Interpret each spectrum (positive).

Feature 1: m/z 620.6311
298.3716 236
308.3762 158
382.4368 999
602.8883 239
Ion formula probably C41H82NO2+. This scan alone may not settle the call. Retention 71.1 min.

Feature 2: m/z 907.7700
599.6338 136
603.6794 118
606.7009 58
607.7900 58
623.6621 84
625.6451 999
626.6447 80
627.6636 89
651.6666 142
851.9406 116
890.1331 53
Ion formula probably C59H103O6+. Retention 71.7 min.
Peak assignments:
- m/z 651.6666 C43H87O3+
- m/z 625.6451 C41H85O3+
- m/z 603.6794 C43H87+

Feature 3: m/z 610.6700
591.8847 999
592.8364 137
Reads as inorganic or metal-containing ion. This scan alone may not settle the call. Confidence 0.62. Retention 71.4 min.

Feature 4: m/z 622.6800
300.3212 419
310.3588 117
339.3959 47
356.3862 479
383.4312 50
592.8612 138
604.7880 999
Ion formula probably C42H88NO+. This scan alone may not settle the call. Retention 71.2 min.

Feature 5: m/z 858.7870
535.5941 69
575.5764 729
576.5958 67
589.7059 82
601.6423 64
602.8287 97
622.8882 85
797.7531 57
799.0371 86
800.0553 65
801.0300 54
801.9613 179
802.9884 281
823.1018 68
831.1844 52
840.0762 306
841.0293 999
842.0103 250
Ion formula probably C55H104NO5+. This scan alone may not settle the call. Retention 71.8 min.

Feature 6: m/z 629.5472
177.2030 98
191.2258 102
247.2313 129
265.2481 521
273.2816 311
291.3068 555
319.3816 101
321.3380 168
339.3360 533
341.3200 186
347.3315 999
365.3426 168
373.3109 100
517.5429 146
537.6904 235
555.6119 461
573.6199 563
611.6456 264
Ion formula probably C41H73O4+. Retention 71.7 min.

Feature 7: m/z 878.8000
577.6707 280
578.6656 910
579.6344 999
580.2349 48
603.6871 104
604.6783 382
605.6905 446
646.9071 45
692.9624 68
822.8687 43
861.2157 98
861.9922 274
Ion formula probably C55H106NO6+. What was isolated is the M+2 isotope of that ion. Retention 71.4 min.

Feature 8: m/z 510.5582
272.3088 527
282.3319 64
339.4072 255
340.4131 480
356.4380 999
The ion is C34H72NO+. This scan alone may not settle the call. Some main peaks are unassigned, so the spectrum may be mixed. Retention 71.6 min.

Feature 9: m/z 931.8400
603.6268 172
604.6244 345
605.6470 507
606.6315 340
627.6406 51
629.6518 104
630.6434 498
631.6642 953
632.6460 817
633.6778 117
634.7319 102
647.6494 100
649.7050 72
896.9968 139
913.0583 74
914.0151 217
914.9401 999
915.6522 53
Ion formula probably C58H111N2O6+. Another ion of the same compound would help confirm this. Confidence 0.85. Retention 71.7 min.

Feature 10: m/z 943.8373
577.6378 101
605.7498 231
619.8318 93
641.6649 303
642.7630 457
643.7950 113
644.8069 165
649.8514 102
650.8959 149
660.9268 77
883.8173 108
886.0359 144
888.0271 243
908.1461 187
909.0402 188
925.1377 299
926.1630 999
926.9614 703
Ion formula probably C59H111N2O6+. Another ion of the same compound would help confirm this. Retention 71.6 min.

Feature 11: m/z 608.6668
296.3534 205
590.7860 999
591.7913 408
Reads as inorganic or metal-containing ion. This scan alone may not settle the call. Confidence 0.78. Retention 71.1 min.

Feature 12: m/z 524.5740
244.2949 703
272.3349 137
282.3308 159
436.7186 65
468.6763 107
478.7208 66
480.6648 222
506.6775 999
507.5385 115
The ion is C35H74NO+. This scan alone may not settle the call. Retention 71.7 min.

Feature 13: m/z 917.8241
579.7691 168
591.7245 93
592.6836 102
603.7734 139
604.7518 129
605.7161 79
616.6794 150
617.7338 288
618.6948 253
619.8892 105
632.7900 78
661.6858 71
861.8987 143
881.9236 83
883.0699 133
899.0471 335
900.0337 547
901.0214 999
Ion formula probably C57H109N2O6+. Another ion of the same compound would help confirm this. Retention 71.5 min.

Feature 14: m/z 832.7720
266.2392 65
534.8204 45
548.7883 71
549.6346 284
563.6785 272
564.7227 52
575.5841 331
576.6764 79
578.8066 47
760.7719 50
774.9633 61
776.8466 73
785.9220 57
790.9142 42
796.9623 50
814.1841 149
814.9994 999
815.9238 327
Ion formula probably C53H102NO5+. This scan alone may not settle the call. Retention 71.7 min.

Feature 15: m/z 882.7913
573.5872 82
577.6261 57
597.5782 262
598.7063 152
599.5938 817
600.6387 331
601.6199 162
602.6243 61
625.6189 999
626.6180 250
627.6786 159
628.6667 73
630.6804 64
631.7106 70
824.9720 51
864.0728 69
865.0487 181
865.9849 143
Ion formula probably C57H104NO5+. This scan alone may not settle the call. Retention 71.8 min.

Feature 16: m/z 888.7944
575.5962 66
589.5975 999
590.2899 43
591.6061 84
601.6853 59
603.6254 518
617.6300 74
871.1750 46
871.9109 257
The ion is C56H106NO6+. This scan alone may not settle the call. Retention 71.2 min.

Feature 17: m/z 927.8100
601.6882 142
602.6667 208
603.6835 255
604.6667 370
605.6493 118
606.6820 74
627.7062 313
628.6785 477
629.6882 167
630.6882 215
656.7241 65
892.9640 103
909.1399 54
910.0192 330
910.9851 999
Ion formula probably C59H108NO6+. What was isolated is the M+1 isotope of that ion. Retention 71.0 min.

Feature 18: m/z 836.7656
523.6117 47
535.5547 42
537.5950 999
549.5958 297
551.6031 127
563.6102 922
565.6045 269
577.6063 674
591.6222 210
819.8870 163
Ion formula probably C52H102NO6+. Retention 71.1 min.
Peak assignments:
- m/z 563.6102 C39H79O+
- m/z 549.5958 C38H77O+
- m/z 537.5950 C37H77O+

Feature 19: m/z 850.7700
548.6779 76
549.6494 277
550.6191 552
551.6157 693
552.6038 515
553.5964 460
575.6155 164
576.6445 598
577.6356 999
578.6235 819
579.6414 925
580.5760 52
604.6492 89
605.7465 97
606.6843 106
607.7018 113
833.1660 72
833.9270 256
Ion formula probably C53H102NO6+. What was isolated is the M+2 isotope of that ion. Retention 71.1 min.

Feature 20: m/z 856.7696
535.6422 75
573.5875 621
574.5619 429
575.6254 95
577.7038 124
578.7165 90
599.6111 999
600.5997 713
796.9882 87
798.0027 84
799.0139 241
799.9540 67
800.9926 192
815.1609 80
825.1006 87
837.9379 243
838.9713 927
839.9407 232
Ion formula probably C55H102NO5+. This scan alone may not settle the call. Retention 71.4 min.

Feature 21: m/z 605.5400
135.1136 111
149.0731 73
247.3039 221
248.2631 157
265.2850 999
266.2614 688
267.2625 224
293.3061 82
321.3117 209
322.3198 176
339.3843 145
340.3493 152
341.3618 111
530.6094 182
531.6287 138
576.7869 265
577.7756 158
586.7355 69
Ion formula probably C39H71O4+. What was isolated is the M+2 isotope of that ion. Retention 71.7 min.

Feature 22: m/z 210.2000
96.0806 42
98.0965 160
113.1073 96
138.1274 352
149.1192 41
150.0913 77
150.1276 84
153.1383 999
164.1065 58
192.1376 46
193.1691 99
Unassigned. Retention 71.2 min.

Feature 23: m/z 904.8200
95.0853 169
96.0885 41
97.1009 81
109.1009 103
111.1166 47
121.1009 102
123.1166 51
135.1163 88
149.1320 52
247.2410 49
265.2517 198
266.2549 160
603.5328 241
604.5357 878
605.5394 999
The ion is C57H108NO6+. Class: Glycerolipids. What was isolated is the M+2 isotope of that ion. Confidence 0.90. Retention 71.5 min.

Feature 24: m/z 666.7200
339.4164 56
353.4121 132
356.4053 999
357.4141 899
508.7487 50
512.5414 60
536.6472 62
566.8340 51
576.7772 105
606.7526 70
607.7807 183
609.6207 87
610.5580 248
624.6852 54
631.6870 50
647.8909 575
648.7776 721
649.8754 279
Reads as inorganic or metal-containing ion. Confidence 0.65. Retention 71.3 min.

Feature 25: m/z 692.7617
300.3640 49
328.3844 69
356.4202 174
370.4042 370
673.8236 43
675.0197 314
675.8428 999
Reads as inorganic or metal-containing ion. This scan alone may not settle the call. Confidence 0.73. Retention 71.6 min.

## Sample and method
Species: Homo sapiens
MS platform: LTQ Orbitrap Velos
Study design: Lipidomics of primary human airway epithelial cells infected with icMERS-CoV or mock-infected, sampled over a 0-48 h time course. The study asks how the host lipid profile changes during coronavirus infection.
Material: primary human airway epithelial cells
Method: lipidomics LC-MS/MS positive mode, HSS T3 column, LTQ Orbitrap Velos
Time: 0 h
Treatment: mock infection
Dataset: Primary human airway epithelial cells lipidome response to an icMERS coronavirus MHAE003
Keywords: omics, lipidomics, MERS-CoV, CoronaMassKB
